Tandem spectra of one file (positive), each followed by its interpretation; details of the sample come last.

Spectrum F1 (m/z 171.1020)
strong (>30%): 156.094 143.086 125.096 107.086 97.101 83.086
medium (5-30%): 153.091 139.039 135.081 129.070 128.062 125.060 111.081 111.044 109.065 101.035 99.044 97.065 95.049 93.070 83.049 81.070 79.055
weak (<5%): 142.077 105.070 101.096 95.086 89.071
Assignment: C9H15O3+; most likely C9H14O3 as [M+H]+. No structure assigned. Confidence 0.76. RT 3.1 min.
Peaks: m/z 153.091 C9H13O2+; m/z 125.096 C8H13O+; m/z 125.060 C7H9O2+; m/z 111.081 C7H11O+; m/z 111.044 C6H7O2+; m/z 109.065 C7H9O+; m/z 107.086 C8H11+; m/z 101.096 C6H13O+; m/z 99.044 C5H7O2+; m/z 97.101 C7H13+; m/z 97.065 C6H9O+; m/z 95.049 C6H7O+; m/z 93.070 C7H9+; m/z 83.086 C6H11+; m/z 83.049 C5H7O+; m/z 81.070 C6H9+; m/z 79.055 C6H7+

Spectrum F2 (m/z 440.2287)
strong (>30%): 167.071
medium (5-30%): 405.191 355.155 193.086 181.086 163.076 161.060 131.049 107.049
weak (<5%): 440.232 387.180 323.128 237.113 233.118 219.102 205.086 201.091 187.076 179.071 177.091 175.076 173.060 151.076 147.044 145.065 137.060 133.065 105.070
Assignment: Tentatively 5,5'-Dimethoxysecoisolariciresinol, COc1cc(CC(CO)C(CO)Cc2cc(OC)c(O)c(OC)c2)cc(OC)c1O (C22H30O8, [M+NH4]+). Likely class: Dibenzylbutane lignans. Confidence 0.54. RT 3.1 min.
Peaks: m/z 440.232 precursor; m/z 405.191 C22H29O7+; m/z 387.180 C22H27O6+; m/z 355.155 C21H23O5+; m/z 233.118 C14H17O3+; m/z 193.086 C11H13O3+; m/z 181.086 C10H13O3+; m/z 167.071 C9H11O3+; m/z 163.076 C10H11O2+; m/z 161.060 C10H9O2+; m/z 131.049 C9H7O+; m/z 107.049 C7H7O+
Ranked candidates for C22H30O8 [M+NH4]+: 54% 5,5'-Dimethoxysecoisolariciresinol, COc1cc(CC(CO)C(CO)Cc2cc(OC)c(O)c(OC)c2)cc(OC)c1O; 46% none of these

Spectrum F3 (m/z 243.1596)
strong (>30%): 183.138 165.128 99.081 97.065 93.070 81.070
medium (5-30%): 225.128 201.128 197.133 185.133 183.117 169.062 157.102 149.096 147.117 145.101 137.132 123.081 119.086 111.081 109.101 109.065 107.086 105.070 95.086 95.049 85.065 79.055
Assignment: C13H23O4+; most likely C13H22O4 as [M+H]+. No structure assigned. Confidence 0.88. RT 3.2 min.
Peaks: m/z 183.138 C11H19O2+; m/z 165.128 C11H17O+; m/z 157.102 C12H13+; m/z 149.096 C10H13O+; m/z 147.117 C11H15+; m/z 145.101 C11H13+; m/z 137.132 C10H17+; m/z 123.081 C8H11O+; m/z 119.086 C9H11+; m/z 111.081 C7H11O+; m/z 109.101 C8H13+; m/z 109.065 C7H9O+; m/z 107.086 C8H11+; m/z 105.070 C8H9+; m/z 99.081 C6H11O+; m/z 97.065 C6H9O+; m/z 95.086 C7H11+; m/z 95.049 C6H7O+; m/z 93.070 C7H9+; m/z 85.065 C5H9O+; m/z 81.070 C6H9+; m/z 79.055 C6H7+

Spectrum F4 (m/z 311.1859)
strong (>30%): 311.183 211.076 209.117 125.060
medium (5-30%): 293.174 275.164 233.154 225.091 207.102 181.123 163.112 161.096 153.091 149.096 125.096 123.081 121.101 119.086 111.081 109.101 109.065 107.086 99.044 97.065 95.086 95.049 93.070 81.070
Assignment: Probably not a sample metabolite as such: calcium adduct ion, CaC11H31N2O5+. Confidence 0.59. RT 3.2 min.

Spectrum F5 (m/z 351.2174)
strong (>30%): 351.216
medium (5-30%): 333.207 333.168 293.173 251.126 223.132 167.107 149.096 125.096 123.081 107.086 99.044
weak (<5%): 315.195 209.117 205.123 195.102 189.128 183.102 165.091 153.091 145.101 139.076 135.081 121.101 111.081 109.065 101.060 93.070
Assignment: The ion is C20H31O5+. Confidence 1.00. RT 3.2 min.
Peaks: m/z 351.216 precursor; m/z 333.207 C20H29O4+; m/z 315.195 C20H27O3+; m/z 209.117 C12H17O3+; m/z 205.123 C13H17O2+; m/z 195.102 C11H15O3+; m/z 189.128 C13H17O+; m/z 183.102 C10H15O3+; m/z 167.107 C10H15O2+; m/z 165.091 C10H13O2+; m/z 153.091 C9H13O2+; m/z 149.096 C10H13O+; m/z 145.101 C11H13+; m/z 139.076 C8H11O2+; m/z 125.096 C8H13O+; m/z 123.081 C8H11O+; m/z 121.101 C9H13+; m/z 111.081 C7H11O+; m/z 109.065 C7H9O+; m/z 107.086 C8H11+; m/z 101.060 C5H9O2+; m/z 99.044 C5H7O2+; m/z 93.070 C7H9+

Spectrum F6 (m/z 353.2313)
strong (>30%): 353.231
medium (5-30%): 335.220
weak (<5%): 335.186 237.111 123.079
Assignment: Ion formula probably C18H34NaO5+. This scan alone may not settle the call. Confidence 0.88. RT 3.2 min.
Peaks: m/z 353.231 precursor; m/z 335.220 C18H32NaO4+; m/z 237.111 C11H18NaO4+; m/z 123.079 C6H12NaO+

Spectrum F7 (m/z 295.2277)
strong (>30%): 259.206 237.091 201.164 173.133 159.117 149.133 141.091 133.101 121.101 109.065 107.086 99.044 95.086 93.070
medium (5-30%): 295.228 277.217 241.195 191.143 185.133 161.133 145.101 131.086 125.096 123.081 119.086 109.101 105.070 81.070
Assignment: C18H31O3+; most likely C18H30O3 as [M+H]+. No structure assigned. Confidence 0.89. RT 3.2 min.
Peaks: m/z 295.228 precursor; m/z 277.217 C18H29O2+; m/z 259.206 C18H27O+; m/z 241.195 C18H25+; m/z 201.164 C15H21+; m/z 191.143 C13H19O+; m/z 161.133 C12H17+; m/z 159.117 C12H15+; m/z 149.133 C11H17+; m/z 145.101 C11H13+; m/z 141.091 C8H13O2+; m/z 133.101 C10H13+; m/z 131.086 C10H11+; m/z 125.096 C8H13O+; m/z 123.081 C8H11O+; m/z 121.101 C9H13+; m/z 119.086 C9H11+; m/z 109.101 C8H13+; m/z 109.065 C7H9O+; m/z 107.086 C8H11+; m/z 105.070 C8H9+; m/z 99.044 C5H7O2+; m/z 95.086 C7H11+; m/z 93.070 C7H9+; m/z 81.070 C6H9+

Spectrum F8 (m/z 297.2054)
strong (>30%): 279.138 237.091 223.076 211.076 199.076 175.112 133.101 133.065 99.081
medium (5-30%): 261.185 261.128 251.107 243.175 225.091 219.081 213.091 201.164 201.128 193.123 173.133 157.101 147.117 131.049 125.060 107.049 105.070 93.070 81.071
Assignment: Mass differences fit 2 H2O to 261.185, 3 H2O to 243.175. By mass alone: 147.117 C11H15+, 133.101 C10H13+, 125.060 C7H9O2+, 107.049 C7H7O+, 105.070 C8H9+, 99.081 C6H11O+, 93.070 C7H9+. Formula: undetermined. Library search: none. RT 3.3 min.

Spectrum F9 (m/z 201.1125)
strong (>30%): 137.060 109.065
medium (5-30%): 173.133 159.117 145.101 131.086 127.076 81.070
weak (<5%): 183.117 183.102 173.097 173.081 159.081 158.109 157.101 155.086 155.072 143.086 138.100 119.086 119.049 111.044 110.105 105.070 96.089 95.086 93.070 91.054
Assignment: C10H17O4+; most likely C10H16O4 as [M+H]+. No structure assigned. Confidence 0.84. RT 3.3 min.
Peaks: m/z 137.060 C8H9O2+; m/z 127.076 C7H11O2+; m/z 111.044 C6H7O2+; m/z 109.065 C7H9O+; m/z 95.086 C7H11+; m/z 93.070 C7H9+; m/z 81.070 C6H9+

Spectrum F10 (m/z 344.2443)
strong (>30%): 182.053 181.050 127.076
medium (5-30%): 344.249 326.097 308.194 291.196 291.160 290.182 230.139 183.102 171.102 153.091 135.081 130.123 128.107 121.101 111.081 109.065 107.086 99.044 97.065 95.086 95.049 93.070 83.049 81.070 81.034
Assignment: C18H34NO5+; most likely C18H30O5 as [M+NH4]+. No structure assigned. This scan alone may not settle the call. Confidence 0.83. RT 3.3 min.
Peaks: m/z 291.196 C18H27O3+; m/z 230.139 C11H20NO4+; m/z 183.102 C10H15O3+; m/z 181.050 C9H9O4+; m/z 171.102 C9H15O3+; m/z 153.091 C9H13O2+; m/z 127.076 C7H11O2+; m/z 121.101 C9H13+; m/z 111.081 C7H11O+; m/z 109.065 C7H9O+; m/z 107.086 C8H11+; m/z 99.044 C5H7O2+; m/z 97.065 C6H9O+; m/z 95.086 C7H11+; m/z 95.049 C6H7O+; m/z 93.070 C7H9+; m/z 83.049 C5H7O+; m/z 81.070 C6H9+; m/z 81.034 C5H5O+

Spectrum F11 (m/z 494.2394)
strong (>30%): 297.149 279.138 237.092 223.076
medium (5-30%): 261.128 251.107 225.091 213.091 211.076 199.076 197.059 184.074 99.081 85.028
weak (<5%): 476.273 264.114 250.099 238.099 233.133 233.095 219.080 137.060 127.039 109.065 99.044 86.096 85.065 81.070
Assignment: [M+NH4]+ of C25H32O9; a weak lead is OCC1OC(OC2CCc3ccc(O)c(c3)-c3cc(ccc3O)CCC(O)C2)C(O)C(O)C1O or something close to it. Confidence 0.51. RT 3.3 min.
Peaks: m/z 297.149 C19H21O3+; m/z 261.128 C19H17O+; m/z 251.107 C17H15O2+; m/z 237.092 C16H13O2+; m/z 225.091 C15H13O2+; m/z 223.076 C15H11O2+; m/z 213.091 C14H13O2+; m/z 211.076 C14H11O2+; m/z 199.076 C13H11O2+; m/z 197.059 C13H9O2+; m/z 184.074 C9H12O4+•; m/z 99.081 C6H11O+; m/z 85.028 C4H5O2+
Ranked candidates for C25H32O9 [M+NH4]+: 26% OCC1OC(OC2CCc3ccc(O)c(c3)-c3cc(ccc3O)CCC(O)C2)C(O)C(O)C1O; 74% none of these

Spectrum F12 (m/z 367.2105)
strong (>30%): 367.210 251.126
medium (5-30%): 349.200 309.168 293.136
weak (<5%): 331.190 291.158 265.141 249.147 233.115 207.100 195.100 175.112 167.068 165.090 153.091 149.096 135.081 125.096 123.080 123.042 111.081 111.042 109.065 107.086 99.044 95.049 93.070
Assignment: C18H32NaO6+; most likely C18H32O6 as [M+Na]+. No structure assigned. Confidence 0.88. RT 3.3 min.
Peaks: m/z 367.210 precursor; m/z 349.200 C18H30NaO5+; m/z 309.168 C15H26NaO5+; m/z 293.136 C14H22NaO5+; m/z 291.158 C15H24NaO4+; m/z 265.141 C13H22NaO4+; m/z 251.126 C12H20NaO4+; m/z 167.068 C7H12NaO3+

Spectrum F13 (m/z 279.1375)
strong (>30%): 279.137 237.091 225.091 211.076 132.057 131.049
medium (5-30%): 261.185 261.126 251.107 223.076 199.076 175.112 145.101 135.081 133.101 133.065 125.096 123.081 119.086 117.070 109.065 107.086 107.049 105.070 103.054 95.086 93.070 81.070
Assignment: C19H19O2+; most likely C19H18O2 as [M+H]+. No structure assigned. Confidence 0.81. RT 3.3 min.
Peaks: m/z 279.137 precursor; m/z 251.107 C17H15O2+; m/z 237.091 C16H13O2+; m/z 225.091 C15H13O2+; m/z 223.076 C15H11O2+; m/z 211.076 C14H11O2+; m/z 199.076 C13H11O2+; m/z 175.112 C12H15O+; m/z 145.101 C11H13+; m/z 133.101 C10H13+; m/z 133.065 C9H9O+; m/z 132.057 C9H8O+•; m/z 131.049 C9H7O+; m/z 125.096 C8H13O+; m/z 123.081 C8H11O+; m/z 119.086 C9H11+; m/z 117.070 C9H9+; m/z 109.065 C7H9O+; m/z 107.086 C8H11+; m/z 107.049 C7H7O+; m/z 105.070 C8H9+; m/z 103.054 C8H7+; m/z 95.086 C7H11+; m/z 93.070 C7H9+; m/z 81.070 C6H9+
Ranked candidates: 26% Oc1ccc2cc1Oc1ccc(cc1)CCC=CC=CC2 as [M+H]+; 4% Oc1ccc2cc1Oc1ccc(cc1)CCC=CC(O)CC2 as [M+H-H2O]+; 70% none of these

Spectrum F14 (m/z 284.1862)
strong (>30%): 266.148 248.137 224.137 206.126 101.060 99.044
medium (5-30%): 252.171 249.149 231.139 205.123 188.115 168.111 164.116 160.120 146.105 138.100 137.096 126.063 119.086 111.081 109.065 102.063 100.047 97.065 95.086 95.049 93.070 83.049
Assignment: Ion formula probably C15H26NO4+. Some main peaks are unassigned, so the spectrum may be mixed. RT 3.3 min.

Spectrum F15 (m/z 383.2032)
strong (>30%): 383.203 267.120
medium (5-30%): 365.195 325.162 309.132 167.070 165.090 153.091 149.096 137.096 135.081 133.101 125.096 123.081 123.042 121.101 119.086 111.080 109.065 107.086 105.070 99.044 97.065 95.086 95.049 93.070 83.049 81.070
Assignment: C18H32NaO7+; most likely C18H32O7 as [M+Na]+. No structure assigned. Confidence 0.80. RT 3.5 min.
Peaks: m/z 383.203 precursor; m/z 365.195 C18H30NaO6+; m/z 325.162 C15H26NaO6+; m/z 309.132 C14H22NaO6+; m/z 267.120 C12H20NaO5+; m/z 167.070 C9H11O3+; m/z 153.091 C9H13O2+; m/z 149.096 C10H13O+; m/z 137.096 C9H13O+; m/z 133.101 C10H13+; m/z 125.096 C8H13O+; m/z 123.081 C8H11O+; m/z 123.042 C5H8NaO2+; m/z 121.101 C9H13+; m/z 119.086 C9H11+; m/z 111.080 C7H11O+; m/z 109.065 C7H9O+; m/z 107.086 C8H11+; m/z 105.070 C8H9+; m/z 99.044 C5H7O2+; m/z 97.065 C6H9O+; m/z 95.086 C7H11+; m/z 95.049 C6H7O+; m/z 93.070 C7H9+; m/z 83.049 C5H7O+; m/z 81.070 C6H9+

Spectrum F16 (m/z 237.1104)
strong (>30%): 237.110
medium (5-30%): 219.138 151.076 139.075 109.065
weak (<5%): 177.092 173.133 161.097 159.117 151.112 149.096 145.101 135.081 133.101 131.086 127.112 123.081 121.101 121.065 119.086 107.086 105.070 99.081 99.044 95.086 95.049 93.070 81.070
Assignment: Ion formula probably C11H18NaO4+. This ion alone may not settle the call. Confidence 0.88. RT 3.5 min.
Peaks: m/z 237.110 precursor; m/z 177.092 C11H13O2+; m/z 161.097 C11H13O+; m/z 151.112 C10H15O+; m/z 151.076 C9H11O2+; m/z 149.096 C10H13O+; m/z 145.101 C11H13+; m/z 139.075 C8H11O2+; m/z 133.101 C10H13+; m/z 131.086 C10H11+; m/z 127.112 C8H15O+; m/z 123.081 C8H11O+; m/z 121.101 C9H13+; m/z 121.065 C8H9O+; m/z 119.086 C9H11+; m/z 109.065 C7H9O+; m/z 107.086 C8H11+; m/z 105.070 C8H9+; m/z 99.081 C6H11O+; m/z 99.044 C5H7O2+; m/z 95.086 C7H11+; m/z 95.049 C6H7O+; m/z 93.070 C7H9+; m/z 81.070 C6H9+

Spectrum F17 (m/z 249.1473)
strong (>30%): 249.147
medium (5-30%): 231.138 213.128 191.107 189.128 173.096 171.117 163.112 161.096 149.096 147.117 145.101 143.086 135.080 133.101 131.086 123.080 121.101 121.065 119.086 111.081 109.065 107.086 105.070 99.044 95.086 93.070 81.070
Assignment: C13H22NaO3+; most likely C13H22O3 as [M+Na]+. No structure assigned. This ion alone may not settle the call. Confidence 0.73. RT 3.6 min.
Peaks: m/z 249.147 precursor; m/z 189.128 C13H17O+; m/z 171.117 C13H15+; m/z 163.112 C11H15O+; m/z 161.096 C11H13O+; m/z 149.096 C10H13O+; m/z 147.117 C11H15+; m/z 145.101 C11H13+; m/z 143.086 C11H11+; m/z 133.101 C10H13+; m/z 131.086 C10H11+; m/z 123.080 C8H11O+; m/z 121.101 C9H13+; m/z 121.065 C8H9O+; m/z 119.086 C9H11+; m/z 111.081 C7H11O+; m/z 109.065 C7H9O+; m/z 107.086 C8H11+; m/z 105.070 C8H9+; m/z 99.044 C5H7O2+; m/z 95.086 C7H11+; m/z 93.070 C7H9+; m/z 81.070 C6H9+

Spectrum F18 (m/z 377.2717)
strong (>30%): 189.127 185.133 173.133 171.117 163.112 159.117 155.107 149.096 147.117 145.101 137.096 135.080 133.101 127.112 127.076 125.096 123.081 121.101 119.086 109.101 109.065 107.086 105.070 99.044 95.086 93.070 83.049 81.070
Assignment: Formula candidates: C20H41O4S+ (score 0.90, explains 100%). Top candidate: [M+H]+ of C20H40O4S. Assuming C20H41O4S+: peaks explained: 189.127 C13H17O+, 185.133 C14H17+, 173.133 C13H17+, 171.117 C13H15+, 163.112 C11H15O+, 159.117 C12H15+, 155.107 C9H15O2+, 149.096 C10H13O+, 147.117 C11H15+, 145.101 C11H13+, 137.096 C9H13O+, 133.101 C10H13+, 127.112 C8H15O+, 127.076 C7H11O2+, 125.096 C8H13O+, 123.081 C8H11O+, 121.101 C9H13+, 119.086 C9H11+, 109.101 C8H13+, 109.065 C7H9O+, 107.086 C8H11+, 105.070 C8H9+, 99.044 C5H7O2+, 95.086 C7H11+, 93.070 C7H9+, 83.049 C5H7O+, 81.070 C6H9+. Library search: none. RT 3.6 min.

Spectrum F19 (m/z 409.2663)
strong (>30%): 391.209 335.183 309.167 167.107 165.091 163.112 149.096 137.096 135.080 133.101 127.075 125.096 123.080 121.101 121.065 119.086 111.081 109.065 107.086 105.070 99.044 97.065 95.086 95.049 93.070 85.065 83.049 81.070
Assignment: By mass alone: 163.112 C11H15O+, 149.096 C10H13O+, 137.096 C9H13O+, 133.101 C10H13+, 127.075 C7H11O2+, 125.096 C8H13O+, 123.080 C8H11O+, 121.101 C9H13+, 121.065 C8H9O+, 119.086 C9H11+, 111.081 C7H11O+, 109.065 C7H9O+, 107.086 C8H11+, 105.070 C8H9+, 99.044 C5H7O2+, 97.065 C6H9O+, 95.086 C7H11+, 95.049 C6H7O+, 93.070 C7H9+, 85.065 C5H9O+, 83.049 C5H7O+, 81.070 C6H9+. Formula: undetermined. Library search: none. RT 3.6 min.

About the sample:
Organism listed for the study: Homo sapiens
Mass spectrometer: Q Exactive
Preparation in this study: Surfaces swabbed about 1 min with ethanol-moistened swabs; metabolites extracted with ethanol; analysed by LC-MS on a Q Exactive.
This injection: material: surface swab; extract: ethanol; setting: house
Project: Homechem LCMS data
Tags: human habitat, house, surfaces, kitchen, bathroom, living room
